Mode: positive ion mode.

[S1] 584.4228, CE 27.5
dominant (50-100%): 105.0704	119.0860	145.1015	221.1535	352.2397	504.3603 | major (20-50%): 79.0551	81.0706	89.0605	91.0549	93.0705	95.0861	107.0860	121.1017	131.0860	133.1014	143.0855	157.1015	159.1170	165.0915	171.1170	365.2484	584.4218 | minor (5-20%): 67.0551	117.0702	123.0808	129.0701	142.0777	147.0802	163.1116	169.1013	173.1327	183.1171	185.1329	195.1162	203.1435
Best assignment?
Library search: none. No formula scored well. Low-mass fragments fit 173.1327 C13H17+, 171.1170 C13H15+, 169.1013 C13H13+, 165.0915 C10H13O2+, 163.1116 C11H15O+, 159.1170 C12H15+, 157.1015 C12H13+, 147.0802 C10H11O+, 145.1015 C11H13+, 143.0855 C11H11+, 133.1014 C10H13+, 131.0860 C10H11+, 129.0701 C10H9+, 123.0808 C8H11O+, 121.1017 C9H13+, 119.0860 C9H11+, 117.0702 C9H9+, 107.0860 C8H11+, 105.0704 C8H9+, 95.0861 C7H11+, 93.0705 C7H9+.

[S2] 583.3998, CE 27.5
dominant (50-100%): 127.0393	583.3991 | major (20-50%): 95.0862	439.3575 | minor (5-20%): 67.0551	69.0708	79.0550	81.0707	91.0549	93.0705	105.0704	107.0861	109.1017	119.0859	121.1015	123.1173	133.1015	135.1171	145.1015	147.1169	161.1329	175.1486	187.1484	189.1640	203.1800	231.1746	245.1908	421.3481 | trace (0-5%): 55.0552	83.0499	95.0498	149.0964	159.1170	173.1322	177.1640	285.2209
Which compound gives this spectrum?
Ion formula probably C36H55O6+. (p = 0.78).
Peaks: 583.3991 C36H55O6+ precursor | 439.3575 C30H47O2+ (loss of C6H8O4) | 421.3481 C30H45O+ (loss of C6H10O5) | 285.2209 C20H29O+ | 245.1908 C17H25O+ | 231.1746 C16H23O+ | 203.1800 C15H23+ | 189.1640 C14H21+ | 187.1484 C14H19+ | 177.1640 C13H21+ | 175.1486 C13H19+ | 173.1322 C13H17+ | 161.1329 C12H17+ | 159.1170 C12H15+ | 149.0964 C10H13O+ | 147.1169 C11H15+ | 145.1015 C11H13+ | 135.1171 C10H15+ | 133.1015 C10H13+ | 127.0393 C6H7O3+ | 123.1173 C9H15+ | 121.1015 C9H13+ | 119.0859 C9H11+ | 109.1017 C8H13+ | 107.0861 C8H11+ | 105.0704 C8H9+ | 95.0862 C7H11+ | 95.0498 C6H7O+ | 93.0705 C7H9+ | 91.0549 C7H7+ | 83.0499 C5H7O+ | 81.0707 C6H9+ | 79.0550 C6H7+ | 69.0708 C5H9+ | 67.0551 C5H7+ | 55.0552 C4H7+

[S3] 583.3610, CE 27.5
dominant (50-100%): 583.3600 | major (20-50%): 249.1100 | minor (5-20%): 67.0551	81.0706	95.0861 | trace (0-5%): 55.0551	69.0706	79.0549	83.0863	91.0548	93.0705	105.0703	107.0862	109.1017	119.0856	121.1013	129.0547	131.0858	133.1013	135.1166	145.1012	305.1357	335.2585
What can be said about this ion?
Ion C33H52NaO7+, likely [M+Na]+ of C33H52O7; structure open. (p = 0.90).
Peaks: 583.3600 C33H52NaO7+ precursor | 335.2585 C21H35O3+ | 305.1357 C15H22NaO5+ | 249.1100 C12H18NaO4+ | 145.1012 C11H13+ | 135.1166 C10H15+ | 133.1013 C10H13+ | 131.0858 C10H11+ | 129.0547 C6H9O3+ | 121.1013 C9H13+ | 119.0856 C9H11+ | 109.1017 C8H13+ | 107.0862 C8H11+ | 105.0703 C8H9+ | 95.0861 C7H11+ | 93.0705 C7H9+ | 91.0548 C7H7+ | 83.0863 C6H11+ | 81.0706 C6H9+ | 79.0549 C6H7+ | 69.0706 C5H9+ | 67.0551 C5H7+ | 55.0551 C4H7+

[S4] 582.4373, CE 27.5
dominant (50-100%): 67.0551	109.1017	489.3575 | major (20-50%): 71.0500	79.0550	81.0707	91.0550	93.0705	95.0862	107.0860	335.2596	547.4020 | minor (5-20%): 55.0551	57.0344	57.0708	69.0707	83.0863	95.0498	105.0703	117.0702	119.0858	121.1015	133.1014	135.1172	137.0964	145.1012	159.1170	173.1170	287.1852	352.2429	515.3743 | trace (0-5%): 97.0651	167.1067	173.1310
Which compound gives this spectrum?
Ion C33H60NO7+, likely [M+NH4]+ of C33H56O7; structure open. (p = 0.78).
Peaks: 515.3743 C32H51O5+ (loss of CH9NO2) | 489.3575 C30H49O5+ (loss of C3H11NO2) | 335.2596 C21H35O3+ | 287.1852 C15H27O5+ | 173.1170 C9H17O3+ | 167.1067 C10H15O2+ | 159.1170 C12H15+ | 145.1012 C11H13+ | 137.0964 C9H13O+ | 135.1172 C10H15+ | 133.1014 C10H13+ | 121.1015 C9H13+ | 119.0858 C9H11+ | 117.0702 C9H9+ | 109.1017 C8H13+ | 107.0860 C8H11+ | 105.0703 C8H9+ | 97.0651 C6H9O+ | 95.0862 C7H11+ | 95.0498 C6H7O+ | 93.0705 C7H9+ | 91.0550 C7H7+ | 83.0863 C6H11+ | 81.0707 C6H9+ | 79.0550 C6H7+ | 71.0500 C4H7O+ | 69.0707 C5H9+ | 67.0551 C5H7+ | 57.0708 C4H9+ | 57.0344 C3H5O+ | 55.0551 C4H7+

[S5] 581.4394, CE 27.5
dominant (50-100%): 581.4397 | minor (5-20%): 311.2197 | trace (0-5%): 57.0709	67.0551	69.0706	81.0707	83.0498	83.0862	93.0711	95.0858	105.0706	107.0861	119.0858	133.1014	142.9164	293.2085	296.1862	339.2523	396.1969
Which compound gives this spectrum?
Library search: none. No formula scored well. Low-mass fragments fit 133.1014 C10H13+, 119.0858 C9H11+, 107.0861 C8H11+, 95.0858 C7H11+.

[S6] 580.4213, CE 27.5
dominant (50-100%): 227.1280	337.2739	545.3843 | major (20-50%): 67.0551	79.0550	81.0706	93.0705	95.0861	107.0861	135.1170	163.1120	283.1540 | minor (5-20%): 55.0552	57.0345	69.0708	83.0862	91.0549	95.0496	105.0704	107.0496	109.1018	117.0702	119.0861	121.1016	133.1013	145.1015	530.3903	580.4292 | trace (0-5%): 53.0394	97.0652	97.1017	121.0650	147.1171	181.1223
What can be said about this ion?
Ion formula probably C33H58NO7+.
Peaks: 545.3843 C33H53O6+ (loss of H2O + NH3) | 337.2739 C21H37O3+ | 283.1540 C15H23O5+ | 227.1280 C12H19O4+ | 181.1223 C11H17O2+ | 163.1120 C11H15O+ | 147.1171 C11H15+ | 145.1015 C11H13+ | 135.1170 C10H15+ | 133.1013 C10H13+ | 121.1016 C9H13+ | 121.0650 C8H9O+ | 119.0861 C9H11+ | 117.0702 C9H9+ | 109.1018 C8H13+ | 107.0861 C8H11+ | 107.0496 C7H7O+ | 105.0704 C8H9+ | 97.1017 C7H13+ | 97.0652 C6H9O+ | 95.0861 C7H11+ | 95.0496 C6H7O+ | 93.0705 C7H9+ | 91.0549 C7H7+ | 83.0862 C6H11+ | 81.0706 C6H9+ | 79.0550 C6H7+ | 69.0708 C5H9+ | 67.0551 C5H7+ | 57.0345 C3H5O+ | 55.0552 C4H7+ | 53.0394 C4H5+

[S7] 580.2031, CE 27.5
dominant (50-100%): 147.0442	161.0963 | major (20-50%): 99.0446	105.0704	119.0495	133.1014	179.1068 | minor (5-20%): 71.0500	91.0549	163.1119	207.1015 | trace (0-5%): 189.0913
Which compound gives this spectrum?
Ion formula probably C27H34NO13+. (p = 0.83).
Peaks: 207.1015 C12H15O3+ | 189.0913 C12H13O2+ | 179.1068 C11H15O2+ | 163.1119 C11H15O+ | 161.0963 C11H13O+ | 147.0442 C9H7O2+ | 133.1014 C10H13+ | 119.0495 C8H7O+ | 105.0704 C8H9+ | 99.0446 C5H7O2+ | 91.0549 C7H7+ | 71.0500 C4H7O+

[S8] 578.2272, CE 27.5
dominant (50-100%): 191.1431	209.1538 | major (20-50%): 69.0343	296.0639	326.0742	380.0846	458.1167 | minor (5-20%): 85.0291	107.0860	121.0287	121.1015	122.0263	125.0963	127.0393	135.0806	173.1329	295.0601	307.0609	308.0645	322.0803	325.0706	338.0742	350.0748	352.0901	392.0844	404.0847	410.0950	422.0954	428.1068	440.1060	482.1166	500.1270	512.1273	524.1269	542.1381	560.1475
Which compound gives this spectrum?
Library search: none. No formula scored well. Low-mass fragments fit 173.1329 C13H17+, 135.0806 C9H11O+, 127.0393 C6H7O3+, 125.0963 C8H13O+, 121.1015 C9H13+, 107.0860 C8H11+.

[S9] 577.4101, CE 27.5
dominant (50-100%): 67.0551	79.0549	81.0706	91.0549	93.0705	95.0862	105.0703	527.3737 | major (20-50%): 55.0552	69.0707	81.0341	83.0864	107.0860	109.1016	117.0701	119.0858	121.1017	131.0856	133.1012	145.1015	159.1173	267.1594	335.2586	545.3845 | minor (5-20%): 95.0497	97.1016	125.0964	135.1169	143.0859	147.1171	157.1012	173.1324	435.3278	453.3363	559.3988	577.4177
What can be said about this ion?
Ion C34H57O7+, likely [M+H]+ of C34H56O7; structure open. (p = 0.76).
Peaks: 577.4177 C34H57O7+ precursor | 559.3988 C34H55O6+ (loss of H2O) | 545.3845 C33H53O6+ (loss of CH4O) | 527.3737 C33H51O5+ (loss of CH6O2) | 335.2586 C21H35O3+ | 267.1594 C15H23O4+ | 173.1324 C13H17+ | 159.1173 C12H15+ | 157.1012 C12H13+ | 147.1171 C11H15+ | 145.1015 C11H13+ | 143.0859 C11H11+ | 135.1169 C10H15+ | 133.1012 C10H13+ | 131.0856 C10H11+ | 125.0964 C8H13O+ | 121.1017 C9H13+ | 119.0858 C9H11+ | 117.0701 C9H9+ | 109.1016 C8H13+ | 107.0860 C8H11+ | 105.0703 C8H9+ | 97.1016 C7H13+ | 95.0862 C7H11+ | 95.0497 C6H7O+ | 93.0705 C7H9+ | 91.0549 C7H7+ | 83.0864 C6H11+ | 81.0706 C6H9+ | 81.0341 C5H5O+ | 79.0549 C6H7+ | 69.0707 C5H9+ | 67.0551 C5H7+ | 55.0552 C4H7+

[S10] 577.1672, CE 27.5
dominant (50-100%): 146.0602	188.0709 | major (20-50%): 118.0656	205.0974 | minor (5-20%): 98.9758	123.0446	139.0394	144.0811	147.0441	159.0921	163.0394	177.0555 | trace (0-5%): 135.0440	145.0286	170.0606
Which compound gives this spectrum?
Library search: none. Tentative formulas, best first: C18H35N4O13P2+ (97% of fragment height); C26H29N2O13+ (84% of fragment height). Assuming C18H35N4O13P2+: assigned ions: 139.0394 C7H7O3+, 123.0446 C7H7O2+, 118.0656 C8H8N+.

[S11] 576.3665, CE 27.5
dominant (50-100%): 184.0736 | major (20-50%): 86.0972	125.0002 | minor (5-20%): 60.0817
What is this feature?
A weak lead: PC 21:1;O, C29H56NO9P, [M+H-H2O]+. (p = 0.70).
Peaks: 184.0736 C5H15NO4P+ | 125.0002 C2H6O4P+ | 86.0972 C5H12N+ | 60.0817 C3H10N+

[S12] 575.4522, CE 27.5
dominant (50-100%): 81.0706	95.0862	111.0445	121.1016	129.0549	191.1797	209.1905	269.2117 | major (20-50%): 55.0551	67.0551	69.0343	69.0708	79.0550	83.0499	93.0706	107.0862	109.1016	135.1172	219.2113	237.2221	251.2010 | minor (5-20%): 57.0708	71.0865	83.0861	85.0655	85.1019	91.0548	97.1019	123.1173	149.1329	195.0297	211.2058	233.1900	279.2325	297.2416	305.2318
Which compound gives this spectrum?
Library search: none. Tentative formulas, best first: C32H63O8+ (68% of fragment height). If right, neutral C32H62O8, [M+H]+. Assuming C32H63O8+: fragment formulas: 305.2318 C16H33O5+, 279.2325 C18H31O2+, 269.2117 C16H29O3+, 251.2010 C16H27O2+, 237.2221 C16H29O+, 233.1900 C16H25O+, 219.2113 C16H27+, 211.2058 C14H27O+, 209.1905 C14H25O+, 191.1797 C14H23+, 149.1329 C11H17+, 135.1172 C10H15+, 129.0549 C6H9O3+, 123.1173 C9H15+, 121.1016 C9H13+, 111.0445 C6H7O2+, 109.1016 C8H13+, 107.0862 C8H11+, 97.1019 C7H13+, 95.0862 C7H11+, 93.0706 C7H9+, 91.0548 C7H7+, 85.1019 C6H13+, 85.0655 C5H9O+, 83.0861 C6H11+, 83.0499 C5H7O+, 81.0706 C6H9+, 79.0550 C6H7+, 71.0865 C5H11+, 69.0708 C5H9+, 69.0343 C4H5O+, 67.0551 C5H7+, 57.0708 C4H9+, 55.0551 C4H7+.

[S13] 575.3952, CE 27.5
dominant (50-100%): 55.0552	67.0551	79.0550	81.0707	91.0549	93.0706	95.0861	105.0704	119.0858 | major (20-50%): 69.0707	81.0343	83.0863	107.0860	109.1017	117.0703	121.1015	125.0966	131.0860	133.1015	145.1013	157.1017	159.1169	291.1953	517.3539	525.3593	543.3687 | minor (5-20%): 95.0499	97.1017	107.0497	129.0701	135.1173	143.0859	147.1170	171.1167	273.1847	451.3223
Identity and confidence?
Ion C34H55O7+, likely [M+H]+ of C34H54O7; structure open. (p = 0.76).
Peaks: 543.3687 C33H51O6+ (loss of CH4O) | 525.3593 C33H49O5+ (loss of CH6O2) | 517.3539 C31H49O6+ (loss of C3H6O) | 291.1953 C18H27O3+ | 273.1847 C18H25O2+ | 171.1167 C13H15+ | 159.1169 C12H15+ | 157.1017 C12H13+ | 147.1170 C11H15+ | 145.1013 C11H13+ | 143.0859 C11H11+ | 135.1173 C10H15+ | 133.1015 C10H13+ | 131.0860 C10H11+ | 129.0701 C10H9+ | 125.0966 C8H13O+ | 121.1015 C9H13+ | 119.0858 C9H11+ | 117.0703 C9H9+ | 109.1017 C8H13+ | 107.0860 C8H11+ | 107.0497 C7H7O+ | 105.0704 C8H9+ | 97.1017 C7H13+ | 95.0861 C7H11+ | 95.0499 C6H7O+ | 93.0706 C7H9+ | 91.0549 C7H7+ | 83.0863 C6H11+ | 81.0707 C6H9+ | 81.0343 C5H5O+ | 79.0550 C6H7+ | 69.0707 C5H9+ | 67.0551 C5H7+ | 55.0552 C4H7+

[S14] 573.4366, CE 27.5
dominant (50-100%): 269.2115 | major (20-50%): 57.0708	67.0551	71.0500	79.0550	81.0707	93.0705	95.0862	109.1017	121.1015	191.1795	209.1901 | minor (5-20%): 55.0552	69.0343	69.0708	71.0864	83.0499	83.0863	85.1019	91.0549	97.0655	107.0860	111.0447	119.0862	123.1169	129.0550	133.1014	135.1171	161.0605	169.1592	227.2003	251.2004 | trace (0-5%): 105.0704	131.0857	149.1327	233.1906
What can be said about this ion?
Ion formula probably C32H61O8+. (p = 0.85).
Peaks: 269.2115 C16H29O3+ | 251.2004 C16H27O2+ | 233.1906 C16H25O+ | 227.2003 C14H27O2+ | 209.1901 C14H25O+ | 191.1795 C14H23+ | 169.1592 C11H21O+ | 161.0605 C10H9O2+ | 149.1327 C11H17+ | 135.1171 C10H15+ | 133.1014 C10H13+ | 131.0857 C10H11+ | 129.0550 C6H9O3+ | 123.1169 C9H15+ | 121.1015 C9H13+ | 119.0862 C9H11+ | 111.0447 C6H7O2+ | 109.1017 C8H13+ | 107.0860 C8H11+ | 105.0704 C8H9+ | 97.0655 C6H9O+ | 95.0862 C7H11+ | 93.0705 C7H9+ | 91.0549 C7H7+ | 85.1019 C6H13+ | 83.0863 C6H11+ | 83.0499 C5H7O+ | 81.0707 C6H9+ | 79.0550 C6H7+ | 71.0864 C5H11+ | 71.0500 C4H7O+ | 69.0708 C5H9+ | 69.0343 C4H5O+ | 67.0551 C5H7+ | 57.0708 C4H9+ | 55.0552 C4H7+

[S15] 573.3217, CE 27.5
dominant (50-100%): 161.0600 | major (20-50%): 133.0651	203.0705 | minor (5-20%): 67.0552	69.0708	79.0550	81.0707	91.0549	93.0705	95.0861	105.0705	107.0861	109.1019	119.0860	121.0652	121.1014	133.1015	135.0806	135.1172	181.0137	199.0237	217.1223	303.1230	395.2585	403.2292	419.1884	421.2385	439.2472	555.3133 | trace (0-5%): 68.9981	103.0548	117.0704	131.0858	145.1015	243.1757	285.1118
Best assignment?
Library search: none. Tentative formulas, best first: C36H45O6+ (82% of fragment height). Assuming C36H45O6+: fragment formulas: 421.2385 C27H33O4+, 395.2585 C26H35O3+, 303.1230 C17H19O5+, 285.1118 C17H17O4+, 243.1757 C17H23O+, 217.1223 C14H17O2+, 203.0705 C12H11O3+, 199.0237 C8H7O6+, 181.0137 C8H5O5+, 161.0600 C10H9O2+, 145.1015 C11H13+, 135.1172 C10H15+, 135.0806 C9H11O+, 133.1015 C10H13+, 133.0651 C9H9O+, 131.0858 C10H11+, 121.1014 C9H13+, 121.0652 C8H9O+, 119.0860 C9H11+, 117.0704 C9H9+, 109.1019 C8H13+, 107.0861 C8H11+, 105.0705 C8H9+, 103.0548 C8H7+, 95.0861 C7H11+, 93.0705 C7H9+, 91.0549 C7H7+, 81.0707 C6H9+, 79.0550 C6H7+, 69.0708 C5H9+, 68.9981 C3HO2+, 67.0552 C5H7+.

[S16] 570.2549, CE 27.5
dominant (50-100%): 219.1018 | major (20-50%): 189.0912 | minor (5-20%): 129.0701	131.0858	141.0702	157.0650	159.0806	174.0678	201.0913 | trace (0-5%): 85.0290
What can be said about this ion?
[M+NH4]+ of C27H36O12; a weak lead is COc1cc2c(cc1O)C(c1cc(OC)c(O)c(OC)c1)C(CO)C(COC1OC(CO)C(O)C(O)C1O)C2 or something close to it. Likely class: Lignan glycosides. (p = 0.52).
Peaks: 219.1018 C13H15O3+ | 201.0913 C13H13O2+ | 189.0912 C12H13O2+ | 174.0678 C11H10O2+• | 159.0806 C11H11O+ | 157.0650 C11H9O+ | 141.0702 C11H9+ | 131.0858 C10H11+ | 129.0701 C10H9+ | 85.0290 C4H5O2+
Chance of each structure for C27H36O12 [M+NH4]+: 5'-Methoxyisolariciresinol 3alpha-O-beta-glucopyranoside, COc1cc2c(cc1O)C(c1cc(OC)c(O)c(OC)c1)C(COC1OC(CO)C(O)C(O)C1O)C(CO)C2 7% | COc1cc2c(cc1O)C(c1cc(OC)c(O)c(OC)c1)C(CO)C(COC1OC(CO)C(O)C(O)C1O)C2 6% | none of these 87%

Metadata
Study organism: Rhynchosia volubilis
Mass spectrometer: Q Exactive
Data set: Reference metabolome of Rhynchosia volubilis, several tissues, redundant spectra removed
